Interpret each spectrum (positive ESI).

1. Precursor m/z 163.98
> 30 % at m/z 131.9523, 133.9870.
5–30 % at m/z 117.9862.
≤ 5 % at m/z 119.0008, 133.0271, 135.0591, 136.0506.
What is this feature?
Likely iron adduct ion: FeC6H6NO+. This scan alone may not settle the call. Confidence 0.89. RT 1161 s.

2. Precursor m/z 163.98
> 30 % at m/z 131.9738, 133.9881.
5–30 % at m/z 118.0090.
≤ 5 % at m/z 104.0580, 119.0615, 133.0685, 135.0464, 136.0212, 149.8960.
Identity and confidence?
Likely inorganic or metal-containing ion. This scan alone may not settle the call. Confidence 0.78. RT 1162 s.

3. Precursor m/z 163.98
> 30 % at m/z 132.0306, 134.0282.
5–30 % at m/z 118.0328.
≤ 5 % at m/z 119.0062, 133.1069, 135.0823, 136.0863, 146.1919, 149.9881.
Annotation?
Likely inorganic or metal-containing ion. This scan alone may not settle the call. Confidence 0.78. RT 1163 s.

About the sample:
Mass spectrometer: LTQ Orbitrap Velos (Thermo Scientific)
This injection: run type: pooled QC
Data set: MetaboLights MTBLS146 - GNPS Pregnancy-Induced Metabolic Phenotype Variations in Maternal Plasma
